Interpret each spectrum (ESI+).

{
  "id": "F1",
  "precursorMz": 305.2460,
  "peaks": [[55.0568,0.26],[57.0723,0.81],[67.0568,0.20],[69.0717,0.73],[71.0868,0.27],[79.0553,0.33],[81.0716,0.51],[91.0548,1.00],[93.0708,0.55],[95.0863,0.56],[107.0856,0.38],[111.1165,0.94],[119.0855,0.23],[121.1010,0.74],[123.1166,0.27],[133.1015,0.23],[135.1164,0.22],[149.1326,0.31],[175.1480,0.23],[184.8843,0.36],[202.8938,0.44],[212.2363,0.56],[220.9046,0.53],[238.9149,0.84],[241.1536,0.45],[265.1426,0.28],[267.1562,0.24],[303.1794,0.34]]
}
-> The ion is C20H33O2+. A better scan would help confirm this. Observed at 9.8 min.

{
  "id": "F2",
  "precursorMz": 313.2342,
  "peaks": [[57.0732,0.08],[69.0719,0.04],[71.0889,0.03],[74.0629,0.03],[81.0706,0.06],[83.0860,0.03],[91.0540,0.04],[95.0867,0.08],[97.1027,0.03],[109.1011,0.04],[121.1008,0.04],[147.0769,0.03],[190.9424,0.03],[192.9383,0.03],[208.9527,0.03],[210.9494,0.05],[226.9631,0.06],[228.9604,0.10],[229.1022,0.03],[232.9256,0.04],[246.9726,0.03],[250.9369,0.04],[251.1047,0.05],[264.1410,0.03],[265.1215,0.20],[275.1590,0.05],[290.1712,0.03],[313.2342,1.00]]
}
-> Small ions: 109.1011 C8H13+, 95.0867 C7H11+, 91.0540 C7H7+, 83.0860 C6H11+, 81.0706 C6H9+. Observed at 8.3 min.

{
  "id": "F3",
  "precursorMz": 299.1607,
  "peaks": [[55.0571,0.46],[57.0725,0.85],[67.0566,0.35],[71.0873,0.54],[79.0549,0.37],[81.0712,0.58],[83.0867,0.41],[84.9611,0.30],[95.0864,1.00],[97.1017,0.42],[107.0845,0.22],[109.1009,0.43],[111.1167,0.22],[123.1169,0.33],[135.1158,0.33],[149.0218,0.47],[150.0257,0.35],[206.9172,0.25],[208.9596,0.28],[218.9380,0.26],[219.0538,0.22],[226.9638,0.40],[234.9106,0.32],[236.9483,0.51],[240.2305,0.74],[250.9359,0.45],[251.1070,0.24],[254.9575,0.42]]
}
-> Small ions: 123.1169 C9H15+, 111.1167 C8H15+, 109.1009 C8H13+, 97.1017 C7H13+, 95.0864 C7H11+, 83.0867 C6H11+, 79.0549 C6H7+. Observed at 9.0 min.

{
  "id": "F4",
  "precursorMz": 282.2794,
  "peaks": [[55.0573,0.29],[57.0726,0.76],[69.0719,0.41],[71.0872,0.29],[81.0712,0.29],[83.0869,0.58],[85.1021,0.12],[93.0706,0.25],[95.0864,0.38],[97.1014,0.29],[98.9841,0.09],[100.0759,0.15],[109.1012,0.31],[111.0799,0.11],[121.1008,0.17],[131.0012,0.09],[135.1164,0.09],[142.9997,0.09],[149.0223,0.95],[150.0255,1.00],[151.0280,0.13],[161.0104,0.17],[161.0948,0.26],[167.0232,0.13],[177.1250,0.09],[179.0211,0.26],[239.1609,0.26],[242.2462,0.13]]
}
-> Tentative composition C18H36NO+. A better scan would help confirm this. Much of the strong signal is not assigned to this ion. Observed at 9.8 min.

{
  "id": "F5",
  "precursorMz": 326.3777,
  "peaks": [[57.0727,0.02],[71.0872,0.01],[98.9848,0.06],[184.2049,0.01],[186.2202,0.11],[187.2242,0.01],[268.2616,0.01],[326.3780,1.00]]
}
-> The ion is C22H48N+. A better scan would help confirm this. Observed at 8.8 min.

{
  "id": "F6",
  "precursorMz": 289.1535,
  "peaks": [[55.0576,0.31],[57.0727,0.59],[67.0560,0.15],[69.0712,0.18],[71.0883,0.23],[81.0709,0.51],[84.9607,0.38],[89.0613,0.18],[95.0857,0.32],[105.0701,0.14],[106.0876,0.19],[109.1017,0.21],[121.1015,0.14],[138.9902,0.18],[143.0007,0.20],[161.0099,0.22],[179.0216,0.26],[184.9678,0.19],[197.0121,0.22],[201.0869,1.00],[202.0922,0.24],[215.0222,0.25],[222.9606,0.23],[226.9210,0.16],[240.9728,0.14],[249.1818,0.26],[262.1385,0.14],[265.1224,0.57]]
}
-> The ion is C12H27NaO4P+. Another ion of the same compound would help confirm this. Much of the strong signal is not assigned to this ion. Observed at 8.5 min.

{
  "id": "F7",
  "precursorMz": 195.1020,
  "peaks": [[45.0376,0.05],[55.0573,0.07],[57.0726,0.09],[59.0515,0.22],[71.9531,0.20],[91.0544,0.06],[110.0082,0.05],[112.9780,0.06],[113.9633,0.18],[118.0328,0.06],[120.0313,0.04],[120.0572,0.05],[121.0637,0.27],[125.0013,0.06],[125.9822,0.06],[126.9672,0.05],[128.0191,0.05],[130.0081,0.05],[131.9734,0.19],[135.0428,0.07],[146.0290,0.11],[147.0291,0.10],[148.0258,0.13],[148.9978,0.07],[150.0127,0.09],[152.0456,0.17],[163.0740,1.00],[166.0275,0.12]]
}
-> Ion C11H15O3+, likely [M+H]+ of C11H14O3; structure open. Observed at 8.9 min.

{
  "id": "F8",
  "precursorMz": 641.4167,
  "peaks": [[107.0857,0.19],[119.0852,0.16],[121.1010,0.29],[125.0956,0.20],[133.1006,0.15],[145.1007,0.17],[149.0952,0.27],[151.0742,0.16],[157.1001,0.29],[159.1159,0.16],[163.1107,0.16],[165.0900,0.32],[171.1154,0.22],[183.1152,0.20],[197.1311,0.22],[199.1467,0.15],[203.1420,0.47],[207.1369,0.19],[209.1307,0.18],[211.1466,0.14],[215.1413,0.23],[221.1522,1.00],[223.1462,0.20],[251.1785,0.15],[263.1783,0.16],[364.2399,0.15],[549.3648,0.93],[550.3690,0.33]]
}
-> Small ions: 121.1010 C9H13+, 119.0852 C9H11+, 107.0857 C8H11+. Observed at 8.6 min.

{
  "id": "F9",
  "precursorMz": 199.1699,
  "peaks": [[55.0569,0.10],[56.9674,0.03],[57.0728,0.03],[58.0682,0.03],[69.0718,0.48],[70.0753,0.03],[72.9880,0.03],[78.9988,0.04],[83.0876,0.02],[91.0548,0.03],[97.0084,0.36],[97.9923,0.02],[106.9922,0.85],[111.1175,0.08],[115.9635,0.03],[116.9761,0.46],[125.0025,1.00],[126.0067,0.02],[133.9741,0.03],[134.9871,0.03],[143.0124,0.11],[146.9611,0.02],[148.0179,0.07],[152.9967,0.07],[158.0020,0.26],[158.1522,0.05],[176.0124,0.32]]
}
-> Ion C12H23O2+, likely [M+H]+ of C12H22O2; structure open. Much of the strong signal is not assigned to this ion. Observed at 9.3 min.

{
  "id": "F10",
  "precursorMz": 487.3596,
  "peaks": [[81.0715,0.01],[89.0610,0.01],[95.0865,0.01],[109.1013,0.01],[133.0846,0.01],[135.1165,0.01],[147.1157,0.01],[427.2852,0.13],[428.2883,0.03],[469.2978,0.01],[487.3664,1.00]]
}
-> Small ions: 135.1165 C10H15+, 89.0610 C4H9O2+. Observed at 9.4 min.

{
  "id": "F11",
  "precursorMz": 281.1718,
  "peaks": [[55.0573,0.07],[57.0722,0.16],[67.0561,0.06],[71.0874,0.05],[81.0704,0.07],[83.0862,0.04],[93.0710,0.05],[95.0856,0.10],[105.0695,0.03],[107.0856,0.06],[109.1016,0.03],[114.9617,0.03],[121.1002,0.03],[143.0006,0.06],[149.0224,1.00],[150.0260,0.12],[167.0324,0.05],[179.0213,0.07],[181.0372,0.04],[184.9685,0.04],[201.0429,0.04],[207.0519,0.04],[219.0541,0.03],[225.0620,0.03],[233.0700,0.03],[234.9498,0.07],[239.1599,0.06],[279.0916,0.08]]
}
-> Tentative composition C14H26NaO4+. Another ion of the same compound would help confirm this. Observed at 9.0 min.

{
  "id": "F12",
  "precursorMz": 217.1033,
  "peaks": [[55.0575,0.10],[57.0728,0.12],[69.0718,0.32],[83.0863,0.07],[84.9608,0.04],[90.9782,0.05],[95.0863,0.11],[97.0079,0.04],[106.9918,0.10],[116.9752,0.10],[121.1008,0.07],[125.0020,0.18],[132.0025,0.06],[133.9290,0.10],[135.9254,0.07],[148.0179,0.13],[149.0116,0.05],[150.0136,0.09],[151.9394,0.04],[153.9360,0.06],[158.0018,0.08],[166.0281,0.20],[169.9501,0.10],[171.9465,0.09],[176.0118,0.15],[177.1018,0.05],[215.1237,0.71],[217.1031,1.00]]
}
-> Small ions: 95.0863 C7H11+, 83.0863 C6H11+. Observed at 9.8 min.

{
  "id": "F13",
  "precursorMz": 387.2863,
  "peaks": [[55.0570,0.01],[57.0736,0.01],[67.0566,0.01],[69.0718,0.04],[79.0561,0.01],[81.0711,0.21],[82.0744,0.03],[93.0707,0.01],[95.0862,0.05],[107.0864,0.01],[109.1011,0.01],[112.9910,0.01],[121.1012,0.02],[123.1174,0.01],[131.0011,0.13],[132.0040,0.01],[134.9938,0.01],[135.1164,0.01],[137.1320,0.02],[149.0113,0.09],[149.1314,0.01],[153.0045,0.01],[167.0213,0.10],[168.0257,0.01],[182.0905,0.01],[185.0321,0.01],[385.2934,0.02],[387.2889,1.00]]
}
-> Small ions: 121.1012 C9H13+, 109.1011 C8H13+, 107.0864 C8H11+, 95.0862 C7H11+, 93.0707 C7H9+, 81.0711 C6H9+. Observed at 9.6 min.

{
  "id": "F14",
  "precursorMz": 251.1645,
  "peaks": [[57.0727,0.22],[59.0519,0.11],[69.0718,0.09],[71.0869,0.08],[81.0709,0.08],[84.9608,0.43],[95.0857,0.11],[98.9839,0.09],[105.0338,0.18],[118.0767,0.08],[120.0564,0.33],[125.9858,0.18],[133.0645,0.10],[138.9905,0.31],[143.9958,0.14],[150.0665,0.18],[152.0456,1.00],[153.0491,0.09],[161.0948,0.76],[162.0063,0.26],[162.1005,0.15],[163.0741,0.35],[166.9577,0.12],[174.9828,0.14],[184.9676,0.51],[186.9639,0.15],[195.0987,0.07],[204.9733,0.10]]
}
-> Ion C15H23O3+, likely [M+H]+ of C15H22O3; structure open. Observed at 8.9 min.

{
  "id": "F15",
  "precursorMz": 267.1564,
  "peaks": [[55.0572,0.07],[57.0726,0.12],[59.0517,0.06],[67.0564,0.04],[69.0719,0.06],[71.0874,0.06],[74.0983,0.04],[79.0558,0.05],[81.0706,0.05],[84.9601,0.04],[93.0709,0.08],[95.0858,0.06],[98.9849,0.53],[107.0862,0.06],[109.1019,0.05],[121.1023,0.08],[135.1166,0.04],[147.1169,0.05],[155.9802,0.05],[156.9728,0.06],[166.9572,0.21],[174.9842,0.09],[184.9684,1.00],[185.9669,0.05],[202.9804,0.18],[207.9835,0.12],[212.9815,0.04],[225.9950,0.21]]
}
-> Tentative composition C13H24NaO4+. Another ion of the same compound would help confirm this. Much of the strong signal is not assigned to this ion. Observed at 8.7 min.

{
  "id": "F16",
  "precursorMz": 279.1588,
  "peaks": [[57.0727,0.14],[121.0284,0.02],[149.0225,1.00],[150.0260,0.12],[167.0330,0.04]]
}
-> [M+H]+ of C16H22O4; a weak lead is Dibutyl phthalate, CCCCOC(=O)c1ccccc1C(=O)OCCCC or something close to it. Class: Benzene and substituted derivatives. Observed at 9.1 min.
Peaks: 149.0225 C8H5O3+ | 167.0330 C8H7O4+
Chance of each structure for C16H22O4 [M+H]+: Dibutyl phthalate, CCCCOC(=O)c1ccccc1C(=O)OCCCC (0.55) | Diisobutyl phthalate, CC(C)COC(=O)c1ccccc1C(=O)OCC(C)C (0.11) | not listed (0.34)

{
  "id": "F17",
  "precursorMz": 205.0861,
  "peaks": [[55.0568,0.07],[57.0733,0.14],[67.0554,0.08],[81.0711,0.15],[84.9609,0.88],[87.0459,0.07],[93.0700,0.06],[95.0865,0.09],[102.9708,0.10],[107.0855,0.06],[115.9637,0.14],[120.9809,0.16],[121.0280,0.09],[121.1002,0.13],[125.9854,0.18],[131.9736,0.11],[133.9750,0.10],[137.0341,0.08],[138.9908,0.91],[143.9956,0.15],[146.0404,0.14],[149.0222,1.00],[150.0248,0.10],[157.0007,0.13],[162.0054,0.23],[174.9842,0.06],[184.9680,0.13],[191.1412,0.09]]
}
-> Tentative composition C12H13O3+. Much of the strong signal is not assigned to this ion. Observed at 9.2 min.

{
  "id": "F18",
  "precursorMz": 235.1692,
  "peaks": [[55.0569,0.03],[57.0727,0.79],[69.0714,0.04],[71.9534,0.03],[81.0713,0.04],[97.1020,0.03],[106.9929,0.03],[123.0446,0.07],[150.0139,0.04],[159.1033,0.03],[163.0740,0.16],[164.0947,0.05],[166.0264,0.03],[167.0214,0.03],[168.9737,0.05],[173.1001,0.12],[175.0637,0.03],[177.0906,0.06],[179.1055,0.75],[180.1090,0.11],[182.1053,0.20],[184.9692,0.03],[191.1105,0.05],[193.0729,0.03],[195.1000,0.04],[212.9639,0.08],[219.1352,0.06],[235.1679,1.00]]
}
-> Ion C15H23O2+, likely [M+H]+ of C15H22O2; structure open. Observed at 8.8 min.

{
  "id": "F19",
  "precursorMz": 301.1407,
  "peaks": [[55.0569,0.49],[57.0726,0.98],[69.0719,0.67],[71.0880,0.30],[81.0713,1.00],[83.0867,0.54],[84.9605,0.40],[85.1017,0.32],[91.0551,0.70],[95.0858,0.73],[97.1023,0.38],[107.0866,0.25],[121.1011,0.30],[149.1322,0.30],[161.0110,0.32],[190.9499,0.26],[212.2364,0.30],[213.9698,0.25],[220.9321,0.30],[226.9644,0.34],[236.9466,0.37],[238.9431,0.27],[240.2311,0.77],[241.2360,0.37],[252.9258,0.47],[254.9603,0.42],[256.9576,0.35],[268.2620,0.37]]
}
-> Tentative composition C16H22NaO4+. A better scan would help confirm this. Much of the strong signal is not assigned to this ion. Observed at 9.0 min.

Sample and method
Sample origin: Taonia atomaria
Instrument: LCMS-qTOF
Preparation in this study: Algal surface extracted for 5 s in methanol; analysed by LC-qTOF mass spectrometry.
Material: algal surface extract
Extract: methanol, 5 s surface dip
Project: Taonia atomaria EMPREINTES project
Tags: Seaweed Surface Metabolomics
